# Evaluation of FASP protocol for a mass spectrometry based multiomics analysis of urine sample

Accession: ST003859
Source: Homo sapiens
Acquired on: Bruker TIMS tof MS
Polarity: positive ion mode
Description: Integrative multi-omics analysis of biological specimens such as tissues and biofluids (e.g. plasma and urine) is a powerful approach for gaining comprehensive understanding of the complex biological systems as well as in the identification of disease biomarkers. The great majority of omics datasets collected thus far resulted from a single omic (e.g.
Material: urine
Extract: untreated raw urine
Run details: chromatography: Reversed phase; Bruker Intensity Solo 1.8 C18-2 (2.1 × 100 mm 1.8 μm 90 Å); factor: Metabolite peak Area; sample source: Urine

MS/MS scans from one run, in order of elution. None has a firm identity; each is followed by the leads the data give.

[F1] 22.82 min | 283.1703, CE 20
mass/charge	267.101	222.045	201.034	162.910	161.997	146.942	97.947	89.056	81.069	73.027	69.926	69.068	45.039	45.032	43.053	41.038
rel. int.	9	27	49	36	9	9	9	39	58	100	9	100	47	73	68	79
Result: Ranked ion formulas (unconfirmed): C19H23O2+ 0.32; C16H27O2S+ 0.10; C12H27O7+ 0.09. Small ions: 73.027 C3H5O2+, 69.068 C5H9+, 45.032 C2H5O+, 43.053 C3H7+, 41.038 C3H5+. The spectrum may be mixed.

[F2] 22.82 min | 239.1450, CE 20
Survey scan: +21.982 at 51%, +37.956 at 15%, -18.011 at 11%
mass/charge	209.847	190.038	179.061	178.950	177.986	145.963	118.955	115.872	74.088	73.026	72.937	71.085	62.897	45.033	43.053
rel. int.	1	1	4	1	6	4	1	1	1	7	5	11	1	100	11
ann	-	-	-	-	-	-	-	-	-	-	-	C5H11+	-	C2H5O+	C3H7+
Result: Ion C10H23O6+, likely [M+H]+ of C10H22O6; structure open. Likely class: Organooxygen compounds. A better scan would help confirm this. Estimated probability 0.90.
Possible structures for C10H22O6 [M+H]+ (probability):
- pentaethylene glycol, OCCOCCOCCOCCOCCO 0.10
- other 0.90

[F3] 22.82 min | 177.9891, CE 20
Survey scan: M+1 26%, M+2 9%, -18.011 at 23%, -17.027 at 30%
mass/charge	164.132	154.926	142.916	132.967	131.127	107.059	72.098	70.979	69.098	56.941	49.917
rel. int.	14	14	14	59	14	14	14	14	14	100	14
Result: Reads as inorganic or metal-containing ion. Estimated probability 0.65.

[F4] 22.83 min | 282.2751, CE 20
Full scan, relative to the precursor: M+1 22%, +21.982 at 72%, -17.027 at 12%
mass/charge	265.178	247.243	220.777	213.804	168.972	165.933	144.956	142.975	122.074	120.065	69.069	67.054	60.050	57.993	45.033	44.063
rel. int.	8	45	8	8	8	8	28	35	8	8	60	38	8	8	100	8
ann	-	C18H31+ (H2O + NH3 lost)	-	-	-	-	-	-	-	-	C5H9+	C5H7+	-	-	C2H5O+	-
Result: Composition C18H36NO+; not identified further. A better scan would help confirm this. Estimated probability 0.93.
Possible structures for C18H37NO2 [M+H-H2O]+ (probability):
- Palmitoylethanolamide, CCCCCCCCCCCCCCCC(=O)NCCO 0.36
- other 0.64

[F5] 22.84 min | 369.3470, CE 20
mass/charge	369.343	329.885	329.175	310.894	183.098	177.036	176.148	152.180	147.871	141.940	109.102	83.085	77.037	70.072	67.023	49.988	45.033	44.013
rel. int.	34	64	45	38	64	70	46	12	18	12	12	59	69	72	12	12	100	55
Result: Small ions: 109.102 C8H13+, 83.085 C6H11+, 45.033 C2H5O+. The spectrum may be mixed.

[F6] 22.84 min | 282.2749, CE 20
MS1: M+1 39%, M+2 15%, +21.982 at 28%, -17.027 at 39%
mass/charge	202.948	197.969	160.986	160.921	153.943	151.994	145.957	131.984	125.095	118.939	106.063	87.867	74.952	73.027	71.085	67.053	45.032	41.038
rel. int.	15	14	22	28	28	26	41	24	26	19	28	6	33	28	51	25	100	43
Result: Composition C18H36NO+; not identified further. A better scan would help confirm this. Some main peaks are unassigned, so the spectrum may be mixed.

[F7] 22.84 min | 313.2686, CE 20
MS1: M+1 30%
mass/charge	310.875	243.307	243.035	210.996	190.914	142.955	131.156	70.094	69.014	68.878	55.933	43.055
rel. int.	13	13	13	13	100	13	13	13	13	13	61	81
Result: Tentative composition C19H37O3+. A better scan would help confirm this. Some main peaks are unassigned, so the spectrum may be mixed.

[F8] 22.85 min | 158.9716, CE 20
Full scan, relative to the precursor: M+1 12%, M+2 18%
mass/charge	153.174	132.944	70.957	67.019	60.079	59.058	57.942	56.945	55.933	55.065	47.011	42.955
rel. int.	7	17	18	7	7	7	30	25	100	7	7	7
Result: Reads as inorganic or metal-containing ion. Estimated probability 0.80.

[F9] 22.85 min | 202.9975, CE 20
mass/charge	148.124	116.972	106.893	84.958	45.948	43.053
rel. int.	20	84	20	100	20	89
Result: Reads as inorganic or metal-containing ion. Estimated probability 0.65.

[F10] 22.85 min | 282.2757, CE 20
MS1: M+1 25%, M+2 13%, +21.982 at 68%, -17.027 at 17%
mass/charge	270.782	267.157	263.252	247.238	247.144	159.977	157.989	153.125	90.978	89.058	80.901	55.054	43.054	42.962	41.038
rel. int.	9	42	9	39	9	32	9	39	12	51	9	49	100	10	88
ann	-	-	-	C18H31+ (H2O + NH3 lost)	-	-	-	C10H17O+	-	-	-	C4H7+	C3H7+	-	C3H5+
Result: Composition C18H36NO+; not identified further. A better scan would help confirm this. Estimated probability 0.93.
Possible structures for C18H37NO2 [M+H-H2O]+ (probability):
- Palmitoylethanolamide, CCCCCCCCCCCCCCCC(=O)NCCO 0.36
- other 0.64

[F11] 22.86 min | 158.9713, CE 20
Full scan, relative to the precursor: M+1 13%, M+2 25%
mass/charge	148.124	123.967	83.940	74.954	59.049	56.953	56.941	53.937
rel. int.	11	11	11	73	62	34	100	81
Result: Reads as inorganic or metal-containing ion. Estimated probability 0.80.

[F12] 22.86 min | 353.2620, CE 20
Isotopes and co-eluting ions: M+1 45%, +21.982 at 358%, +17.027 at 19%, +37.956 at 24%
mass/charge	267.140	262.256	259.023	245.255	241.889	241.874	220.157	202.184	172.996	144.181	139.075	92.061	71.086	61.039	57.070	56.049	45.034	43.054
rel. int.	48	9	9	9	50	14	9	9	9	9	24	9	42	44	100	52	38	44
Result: Small ions: 71.086 C5H11+, 57.070 C4H9+, 56.049 C3H6N+, 45.034 C2H5O+, 43.054 C3H7+.

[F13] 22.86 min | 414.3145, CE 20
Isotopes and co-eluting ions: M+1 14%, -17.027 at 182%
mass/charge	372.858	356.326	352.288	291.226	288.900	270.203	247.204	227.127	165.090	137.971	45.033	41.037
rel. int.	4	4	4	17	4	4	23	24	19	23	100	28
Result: Small ions: 45.033 C2H5O+, 41.037 C3H5+.

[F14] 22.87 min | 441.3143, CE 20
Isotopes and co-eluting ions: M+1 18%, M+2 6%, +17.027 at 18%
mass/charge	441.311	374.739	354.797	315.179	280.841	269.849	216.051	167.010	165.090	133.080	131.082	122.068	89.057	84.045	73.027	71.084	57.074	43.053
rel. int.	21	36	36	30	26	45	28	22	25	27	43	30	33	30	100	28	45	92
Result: Small ions: 84.045 C4H6NO+, 73.027 C3H5O2+, 71.084 C5H11+, 43.053 C3H7+. Often a marker: 84.045 (glutamate or glutamine fragment); isomers are possible.

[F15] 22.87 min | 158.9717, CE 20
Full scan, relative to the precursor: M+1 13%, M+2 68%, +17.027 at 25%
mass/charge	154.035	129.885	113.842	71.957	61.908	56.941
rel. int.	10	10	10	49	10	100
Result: Reads as inorganic or metal-containing ion. Estimated probability 0.65.

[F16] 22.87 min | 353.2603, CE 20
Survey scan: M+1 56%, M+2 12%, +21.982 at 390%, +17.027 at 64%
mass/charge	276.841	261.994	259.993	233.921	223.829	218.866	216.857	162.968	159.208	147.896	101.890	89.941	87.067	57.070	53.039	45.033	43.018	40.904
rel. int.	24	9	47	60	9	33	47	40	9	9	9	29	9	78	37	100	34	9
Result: Small ions: 57.070 C4H9+, 45.033 C2H5O+, 43.018 C2H3O+.

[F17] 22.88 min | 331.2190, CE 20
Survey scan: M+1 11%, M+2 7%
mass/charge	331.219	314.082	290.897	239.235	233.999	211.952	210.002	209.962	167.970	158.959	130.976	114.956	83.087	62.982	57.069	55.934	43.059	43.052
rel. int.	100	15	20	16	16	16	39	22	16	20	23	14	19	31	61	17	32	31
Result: Small ions: 83.087 C6H11+, 57.069 C4H9+, 43.052 C3H7+.

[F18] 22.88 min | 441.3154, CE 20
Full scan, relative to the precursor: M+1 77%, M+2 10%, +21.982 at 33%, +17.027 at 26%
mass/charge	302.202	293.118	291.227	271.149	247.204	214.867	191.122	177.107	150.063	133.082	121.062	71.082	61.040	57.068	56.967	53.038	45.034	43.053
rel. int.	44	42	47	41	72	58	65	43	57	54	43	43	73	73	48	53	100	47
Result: Small ions: 45.034 C2H5O+, 43.053 C3H7+.

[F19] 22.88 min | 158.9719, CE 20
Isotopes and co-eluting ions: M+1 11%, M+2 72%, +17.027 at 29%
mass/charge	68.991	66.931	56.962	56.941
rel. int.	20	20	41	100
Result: Reads as inorganic or metal-containing ion. Estimated probability 0.65.

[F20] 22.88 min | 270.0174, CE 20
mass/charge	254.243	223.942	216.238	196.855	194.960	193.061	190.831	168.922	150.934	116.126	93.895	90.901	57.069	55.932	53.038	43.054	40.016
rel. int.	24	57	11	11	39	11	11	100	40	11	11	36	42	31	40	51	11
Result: Small ions: 57.069 C4H9+, 43.054 C3H7+, 40.016 C2H2N+. The spectrum may be mixed.

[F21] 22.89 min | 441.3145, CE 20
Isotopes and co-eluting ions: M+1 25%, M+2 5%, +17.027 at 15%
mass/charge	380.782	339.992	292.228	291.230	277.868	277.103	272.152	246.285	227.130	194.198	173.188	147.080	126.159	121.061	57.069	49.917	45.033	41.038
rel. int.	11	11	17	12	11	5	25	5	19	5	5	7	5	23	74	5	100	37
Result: Small ions: 57.069 C4H9+, 45.033 C2H5O+, 41.038 C3H5+.

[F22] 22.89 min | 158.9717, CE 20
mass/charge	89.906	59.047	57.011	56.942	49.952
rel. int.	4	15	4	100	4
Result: Reads as inorganic or metal-containing ion. Estimated probability 0.65.

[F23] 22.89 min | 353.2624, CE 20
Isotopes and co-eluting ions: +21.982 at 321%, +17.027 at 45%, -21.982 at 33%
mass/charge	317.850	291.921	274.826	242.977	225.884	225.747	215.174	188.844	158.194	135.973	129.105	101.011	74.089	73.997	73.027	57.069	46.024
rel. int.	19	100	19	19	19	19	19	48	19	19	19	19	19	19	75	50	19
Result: Tentative composition C21H37O4+. This ion alone may not settle the call. Some main peaks are unassigned, so the spectrum may be mixed.

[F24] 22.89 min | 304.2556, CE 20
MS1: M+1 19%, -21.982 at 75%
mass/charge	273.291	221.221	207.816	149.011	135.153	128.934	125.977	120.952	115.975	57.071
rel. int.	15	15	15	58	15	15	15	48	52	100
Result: Tentative composition C18H35NNaO+. This ion alone may not settle the call. Some main peaks are unassigned, so the spectrum may be mixed.

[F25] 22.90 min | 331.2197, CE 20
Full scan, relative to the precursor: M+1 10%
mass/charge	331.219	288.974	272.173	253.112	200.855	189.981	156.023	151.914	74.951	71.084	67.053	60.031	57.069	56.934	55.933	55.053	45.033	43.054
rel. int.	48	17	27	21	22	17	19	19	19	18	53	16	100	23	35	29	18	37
ann	precursor	-	-	-	-	-	-	-	-	C5H11+	C5H7+	-	C4H9+	-	-	C4H7+	C2H5O+	C3H7+
Result: Tentative composition C16H31N2O5+. This spectrum alone may not be enough to confirm it. Estimated probability 0.53.
